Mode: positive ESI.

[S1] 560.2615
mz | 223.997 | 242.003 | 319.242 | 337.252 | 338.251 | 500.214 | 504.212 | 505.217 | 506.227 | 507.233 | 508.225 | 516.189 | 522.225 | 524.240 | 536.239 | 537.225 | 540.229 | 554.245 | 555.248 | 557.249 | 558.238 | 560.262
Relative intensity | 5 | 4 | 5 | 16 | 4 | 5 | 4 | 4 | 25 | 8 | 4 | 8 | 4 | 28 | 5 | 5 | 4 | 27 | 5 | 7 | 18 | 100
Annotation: Neutral losses: 2 H2O to 524.240. No confident formula. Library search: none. RT = 345 s

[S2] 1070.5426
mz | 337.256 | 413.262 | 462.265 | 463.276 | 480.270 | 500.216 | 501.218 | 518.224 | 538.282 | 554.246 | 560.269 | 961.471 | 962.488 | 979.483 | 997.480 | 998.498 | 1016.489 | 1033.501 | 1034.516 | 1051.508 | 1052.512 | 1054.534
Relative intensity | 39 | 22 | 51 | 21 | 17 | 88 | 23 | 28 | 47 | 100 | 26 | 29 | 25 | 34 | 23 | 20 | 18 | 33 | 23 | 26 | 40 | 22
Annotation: Neutral losses: C3H9NO2 to 979.483. No confident formula. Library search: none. RT = 350 s

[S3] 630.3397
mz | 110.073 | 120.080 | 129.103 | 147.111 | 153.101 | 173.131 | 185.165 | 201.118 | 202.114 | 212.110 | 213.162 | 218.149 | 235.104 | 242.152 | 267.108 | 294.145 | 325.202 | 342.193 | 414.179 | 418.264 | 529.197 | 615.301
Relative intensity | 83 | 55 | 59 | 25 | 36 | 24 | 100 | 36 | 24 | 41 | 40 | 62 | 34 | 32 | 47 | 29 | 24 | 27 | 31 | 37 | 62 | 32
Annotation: No confident formula. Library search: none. RT = 352 s

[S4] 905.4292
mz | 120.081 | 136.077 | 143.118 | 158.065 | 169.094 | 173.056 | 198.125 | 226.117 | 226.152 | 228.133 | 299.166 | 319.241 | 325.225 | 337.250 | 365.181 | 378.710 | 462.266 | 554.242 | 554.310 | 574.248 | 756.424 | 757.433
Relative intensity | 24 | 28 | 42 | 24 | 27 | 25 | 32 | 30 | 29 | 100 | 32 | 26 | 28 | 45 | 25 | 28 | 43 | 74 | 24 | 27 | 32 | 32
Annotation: By mass alone: 136.077 C8H10NO+, 120.081 C8H10N+. No confident formula. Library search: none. RT = 354 s

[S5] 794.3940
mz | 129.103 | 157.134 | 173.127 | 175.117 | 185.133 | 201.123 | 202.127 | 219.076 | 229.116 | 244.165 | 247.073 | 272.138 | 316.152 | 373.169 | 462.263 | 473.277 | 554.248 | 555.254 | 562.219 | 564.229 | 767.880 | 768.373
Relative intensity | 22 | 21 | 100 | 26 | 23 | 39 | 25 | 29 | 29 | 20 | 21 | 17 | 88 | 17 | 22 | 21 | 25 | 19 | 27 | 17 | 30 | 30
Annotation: No confident formula. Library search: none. RT = 355 s

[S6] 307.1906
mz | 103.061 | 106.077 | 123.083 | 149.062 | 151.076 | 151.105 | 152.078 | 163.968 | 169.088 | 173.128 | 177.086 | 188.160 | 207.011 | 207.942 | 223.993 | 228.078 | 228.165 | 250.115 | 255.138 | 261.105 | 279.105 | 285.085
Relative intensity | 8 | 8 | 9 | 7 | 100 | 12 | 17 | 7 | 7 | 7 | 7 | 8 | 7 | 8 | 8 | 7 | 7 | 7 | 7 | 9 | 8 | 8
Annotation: Best ion formula, uncertain: C18H27O4+. RT = 357 s.
Peaks:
- 255.138 = C17H19O2+ loss of CH8O2
- 151.076 = C9H11O2+ loss of C9H16O2

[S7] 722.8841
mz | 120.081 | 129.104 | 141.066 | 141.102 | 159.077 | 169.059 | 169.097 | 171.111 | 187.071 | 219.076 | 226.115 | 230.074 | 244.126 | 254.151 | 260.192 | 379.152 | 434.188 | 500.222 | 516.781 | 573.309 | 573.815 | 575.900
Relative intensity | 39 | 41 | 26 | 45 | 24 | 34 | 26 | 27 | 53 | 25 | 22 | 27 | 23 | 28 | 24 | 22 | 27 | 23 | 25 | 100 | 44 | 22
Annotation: By mass alone: 120.081 C8H10N+. No confident formula. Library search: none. RT = 363 s

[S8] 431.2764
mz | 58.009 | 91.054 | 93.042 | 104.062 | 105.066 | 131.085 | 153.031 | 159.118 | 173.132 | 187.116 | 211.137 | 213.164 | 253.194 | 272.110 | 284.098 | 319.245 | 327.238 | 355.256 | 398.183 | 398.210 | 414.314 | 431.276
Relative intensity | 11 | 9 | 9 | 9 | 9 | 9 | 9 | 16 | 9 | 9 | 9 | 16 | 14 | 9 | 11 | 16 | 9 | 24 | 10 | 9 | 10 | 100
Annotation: Best ion formula, uncertain: C24H40NaO5+. A better scan would help confirm this. RT = 373 s

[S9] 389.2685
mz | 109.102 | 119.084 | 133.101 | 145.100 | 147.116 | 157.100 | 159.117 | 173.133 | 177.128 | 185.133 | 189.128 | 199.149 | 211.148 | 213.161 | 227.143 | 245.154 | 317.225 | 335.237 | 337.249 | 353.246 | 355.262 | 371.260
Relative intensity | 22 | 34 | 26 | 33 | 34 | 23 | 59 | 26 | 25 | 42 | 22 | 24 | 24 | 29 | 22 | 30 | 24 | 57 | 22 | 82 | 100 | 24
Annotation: Ion formula C24H37O4+; adduct and structure open. Likely class: Steroids and steroid derivatives. RT = 377 s.
Peaks:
- 371.260 = C24H35O3+ loss of H2O
- 353.246 = C24H33O2+ loss of 2 H2O
- 335.237 = C24H31O+ loss of 3 H2O
- 317.225 = C24H29+ loss of H8O4
- 245.154 = C16H21O2+ loss of C8H16O2
- 227.143 = C16H19O+ loss of C8H18O3
- 211.148 = C16H19+ loss of C8H18O4
- 199.149 = C15H19+ loss of C9H18O4
- 189.128 = C13H17O+
- 185.133 = C14H17+
- 177.128 = C12H17O+
- 173.133 = C13H17+
- 159.117 = C12H15+
- 157.100 = C12H13+
- 147.116 = C11H15+
- 145.100 = C11H13+
- 133.101 = C10H13+
- 109.102 = C8H13+

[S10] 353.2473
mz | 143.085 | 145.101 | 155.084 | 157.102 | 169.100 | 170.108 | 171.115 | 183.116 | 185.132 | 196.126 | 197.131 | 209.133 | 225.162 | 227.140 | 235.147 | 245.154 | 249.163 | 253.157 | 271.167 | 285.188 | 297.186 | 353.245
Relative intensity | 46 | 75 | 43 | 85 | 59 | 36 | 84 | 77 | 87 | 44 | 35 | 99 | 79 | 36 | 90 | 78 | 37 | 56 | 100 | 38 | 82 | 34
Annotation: Ion formula C24H33O2+; adduct and structure open. Likely class: Steroids and steroid derivatives. RT = 379 s.
Peaks:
- 353.245 = C24H33O2+ (precursor)
- 297.186 = C20H25O2+ loss of C4H8
- 253.157 = C18H21O+ loss of C6H12O
- 249.163 = C19H21+ loss of C5H12O2
- 245.154 = C16H21O2+ loss of C8H12
- 235.147 = C18H19+ loss of C6H14O2
- 209.133 = C16H17+ loss of C8H16O2
- 197.131 = C15H17+ loss of C9H16O2
- 185.132 = C14H17+ loss of C10H16O2
- 183.116 = C14H15+ loss of C10H18O2
- 157.102 = C12H13+ loss of C12H20O2
- 155.084 = C12H11+ loss of C12H22O2
- 145.101 = C11H13+
- 143.085 = C11H11+

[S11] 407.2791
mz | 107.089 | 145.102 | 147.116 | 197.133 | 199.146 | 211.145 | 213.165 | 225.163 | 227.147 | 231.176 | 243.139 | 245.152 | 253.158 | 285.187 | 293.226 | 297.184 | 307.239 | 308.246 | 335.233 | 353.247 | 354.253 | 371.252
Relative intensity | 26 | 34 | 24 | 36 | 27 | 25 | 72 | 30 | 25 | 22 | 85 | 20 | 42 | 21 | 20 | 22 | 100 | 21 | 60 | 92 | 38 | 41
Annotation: Ion formula C24H39O5+; adduct and structure open. A better scan would help confirm this. Some main peaks are unassigned, so the spectrum may be mixed. RT = 382 s

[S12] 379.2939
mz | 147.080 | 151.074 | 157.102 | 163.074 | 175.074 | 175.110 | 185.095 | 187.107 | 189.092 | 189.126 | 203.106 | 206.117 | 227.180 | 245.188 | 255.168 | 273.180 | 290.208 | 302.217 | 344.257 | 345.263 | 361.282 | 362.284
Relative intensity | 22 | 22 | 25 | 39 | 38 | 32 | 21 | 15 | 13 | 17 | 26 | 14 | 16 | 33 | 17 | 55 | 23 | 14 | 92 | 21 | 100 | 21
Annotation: Ion C22H39N2O3+, likely [M+H]+ of C22H38N2O3; structure open. RT = 383 s.
Peaks:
- 361.282 = C22H37N2O2+ loss of H2O
- 344.257 = C22H34NO2+ loss of H2O + NH3
- 255.168 = C13H23N2O3+ loss of C9H16
- 245.188 = C12H25N2O3+ loss of C10H14
- 206.117 = C12H16NO2+ loss of C10H23NO
- 203.106 = C13H15O2+ loss of C9H24N2O
- 189.126 = C13H17O+ loss of C9H22N2O2
- 189.092 = C12H13O2+ loss of C10H26N2O
- 187.107 = C8H15N2O3+ loss of C14H24
- 185.095 = C13H13O+ loss of C9H26N2O2
- 163.074 = C10H11O2+
- 157.102 = C12H13+
- 151.074 = C9H11O2+
- 147.080 = C10H11O+

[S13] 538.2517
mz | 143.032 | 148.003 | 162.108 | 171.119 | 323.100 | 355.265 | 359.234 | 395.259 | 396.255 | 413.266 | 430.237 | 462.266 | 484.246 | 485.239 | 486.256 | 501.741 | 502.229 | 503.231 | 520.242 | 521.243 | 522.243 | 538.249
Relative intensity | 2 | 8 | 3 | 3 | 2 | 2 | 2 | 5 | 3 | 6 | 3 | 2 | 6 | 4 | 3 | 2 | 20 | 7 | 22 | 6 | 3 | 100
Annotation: Neutral losses: H2O to 520.242, 2 H2O to 502.229. No confident formula. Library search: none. RT = 391 s

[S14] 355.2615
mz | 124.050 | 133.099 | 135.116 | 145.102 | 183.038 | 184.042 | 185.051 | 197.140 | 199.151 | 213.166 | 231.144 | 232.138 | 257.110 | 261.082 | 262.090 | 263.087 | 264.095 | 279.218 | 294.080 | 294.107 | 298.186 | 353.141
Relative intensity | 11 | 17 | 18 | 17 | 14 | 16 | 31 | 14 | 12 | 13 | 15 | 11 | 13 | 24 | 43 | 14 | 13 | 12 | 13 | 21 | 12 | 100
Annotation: Best ion formula, uncertain: C24H35O2+. A better scan would help confirm this. Some main peaks are unassigned, so the spectrum may be mixed. RT = 391 s

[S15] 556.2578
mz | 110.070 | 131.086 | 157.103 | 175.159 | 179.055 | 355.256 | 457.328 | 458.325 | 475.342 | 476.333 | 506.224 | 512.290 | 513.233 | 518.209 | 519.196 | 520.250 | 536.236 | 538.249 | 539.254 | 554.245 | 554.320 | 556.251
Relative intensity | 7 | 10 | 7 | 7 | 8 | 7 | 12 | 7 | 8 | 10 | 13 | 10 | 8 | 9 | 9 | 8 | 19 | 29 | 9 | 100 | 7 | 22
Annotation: Neutral losses: H2O to 538.249. By mass alone: 131.086 C10H11+. No confident formula. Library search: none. RT = 392 s

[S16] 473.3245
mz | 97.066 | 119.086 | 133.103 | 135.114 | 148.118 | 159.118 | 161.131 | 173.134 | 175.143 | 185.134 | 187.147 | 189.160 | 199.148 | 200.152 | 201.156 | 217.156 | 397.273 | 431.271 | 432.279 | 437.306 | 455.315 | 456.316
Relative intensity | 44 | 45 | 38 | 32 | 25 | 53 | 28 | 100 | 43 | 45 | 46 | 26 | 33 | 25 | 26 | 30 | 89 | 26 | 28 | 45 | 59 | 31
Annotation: Best ion formula, uncertain: C29H45O5+. RT = 393 s

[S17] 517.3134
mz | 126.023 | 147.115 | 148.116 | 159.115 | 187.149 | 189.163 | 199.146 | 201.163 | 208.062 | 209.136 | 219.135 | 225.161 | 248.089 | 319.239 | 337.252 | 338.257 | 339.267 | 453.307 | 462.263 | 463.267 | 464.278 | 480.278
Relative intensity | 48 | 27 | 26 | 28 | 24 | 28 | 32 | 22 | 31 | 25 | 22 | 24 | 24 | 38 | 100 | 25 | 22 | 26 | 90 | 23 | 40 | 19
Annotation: Best ion formula, uncertain: C30H45O7+. RT = 397 s

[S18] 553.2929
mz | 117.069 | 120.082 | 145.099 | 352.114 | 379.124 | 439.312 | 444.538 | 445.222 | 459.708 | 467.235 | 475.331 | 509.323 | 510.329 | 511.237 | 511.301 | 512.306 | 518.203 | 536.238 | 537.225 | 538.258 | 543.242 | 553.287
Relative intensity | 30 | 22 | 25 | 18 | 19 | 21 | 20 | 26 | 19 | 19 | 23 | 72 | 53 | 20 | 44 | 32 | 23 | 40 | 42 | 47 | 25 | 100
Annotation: By mass alone: 120.082 C8H10N+. No confident formula. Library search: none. RT = 399 s

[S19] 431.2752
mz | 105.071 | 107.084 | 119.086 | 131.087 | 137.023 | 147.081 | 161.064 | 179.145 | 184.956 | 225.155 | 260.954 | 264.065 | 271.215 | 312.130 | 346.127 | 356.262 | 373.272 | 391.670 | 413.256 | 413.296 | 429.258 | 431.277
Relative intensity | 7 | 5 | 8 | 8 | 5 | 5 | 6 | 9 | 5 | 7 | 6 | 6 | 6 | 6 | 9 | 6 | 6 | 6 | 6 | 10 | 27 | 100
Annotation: Best ion formula, uncertain: C24H40NaO5+. A better scan would help confirm this. RT = 406 s

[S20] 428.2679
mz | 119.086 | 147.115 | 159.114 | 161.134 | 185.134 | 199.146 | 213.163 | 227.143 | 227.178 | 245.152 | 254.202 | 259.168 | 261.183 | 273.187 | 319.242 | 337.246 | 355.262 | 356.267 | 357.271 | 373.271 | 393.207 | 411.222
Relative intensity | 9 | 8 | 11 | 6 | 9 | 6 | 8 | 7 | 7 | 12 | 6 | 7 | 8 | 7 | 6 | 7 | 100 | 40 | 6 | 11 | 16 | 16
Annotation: By mass alone: 119.086 C9H11+. No confident formula. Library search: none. RT = 413 s

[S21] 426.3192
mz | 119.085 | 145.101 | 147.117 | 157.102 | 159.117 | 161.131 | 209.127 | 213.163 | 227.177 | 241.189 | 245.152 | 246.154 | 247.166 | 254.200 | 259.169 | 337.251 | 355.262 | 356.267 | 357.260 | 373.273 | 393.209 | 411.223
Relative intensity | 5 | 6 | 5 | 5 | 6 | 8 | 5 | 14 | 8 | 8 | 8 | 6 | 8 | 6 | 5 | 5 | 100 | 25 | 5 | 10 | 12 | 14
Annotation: Best ion formula, uncertain: C24H44NO5+. This ion alone may not settle the call. RT = 413 s.
Peaks:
- 373.273 = C24H37O3+ loss of 2 H2O + NH3
- 355.262 = C24H35O2+ loss of H9NO3
- 337.251 = C24H33O+ loss of H11NO4
- 213.163 = C16H21+
- 159.117 = C12H15+
- 157.102 = C12H13+
- 147.117 = C11H15+
- 145.101 = C11H13+
- 119.085 = C9H11+

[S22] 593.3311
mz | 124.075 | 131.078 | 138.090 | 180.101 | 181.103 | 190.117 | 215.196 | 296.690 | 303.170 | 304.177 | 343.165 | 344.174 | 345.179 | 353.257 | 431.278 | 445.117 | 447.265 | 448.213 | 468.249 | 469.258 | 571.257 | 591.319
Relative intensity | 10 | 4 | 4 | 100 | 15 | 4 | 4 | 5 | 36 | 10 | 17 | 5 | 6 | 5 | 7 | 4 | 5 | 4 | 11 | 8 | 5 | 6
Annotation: Ion C33H45N4O6+, likely [M+H]+ of C33H44N4O6; structure open. Likely class: Tetrapyrroles and derivatives. RT = 416 s.
Chance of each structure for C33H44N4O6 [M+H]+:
- Urobilinogen, CCC1=C(C)C(Cc2[nH]c(Cc3[nH]c(CC4NC(=O)C(C)=C4CC)c(C)c3CCC(=O)O)c(CCC(=O)O)c2C)NC1=O, p=0.47
- CCC1=C(C)C(Cc2[nH]c(Cc3[nH]c(CC4NC(=O)C(CC)=C4C)c(C)c3CCC(=O)O)c(CCC(=O)O)c2C)NC1=O, p=0.05
- CCC1=C(C)C(Cc2[nH]c(Cc3[nH]c(C=C4NC(=O)C(C)C4CC)c(C)c3CCC(=O)O)c(CCC(=O)O)c2C)NC1=O, p=0.04
- C=CC1=C(O)NC(Cc2[nH]c(Cc3[nH]c(C=C4NC(=O)C(C)C4CC)c(C)c3CCC(=O)O)c(CCC(=O)O)c2C)C1C, p=0.03
- not listed, p=0.41
Peaks:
- 469.258 = C28H37O6+ loss of C5H8N4
- 468.249 = C26H34N3O5+ loss of C7H11NO
- 448.213 = C27H30NO5+ loss of C6H15N3O
- 447.265 = C28H35N2O3+ loss of C5H10N2O3
- 344.174 = C22H22N3O+
- 343.165 = C19H23N2O4+
- 304.177 = C14H26NO6+
- 303.170 = C17H23N2O3+
- 190.117 = C7H16N3O3+
- 180.101 = C10H14NO2+
- 138.090 = C8H12NO+
- 124.075 = C7H10NO+

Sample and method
MS platform: maXis
Preparation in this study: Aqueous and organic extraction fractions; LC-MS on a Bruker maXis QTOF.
Run type: pooled QC
Data set: Mouse dataset
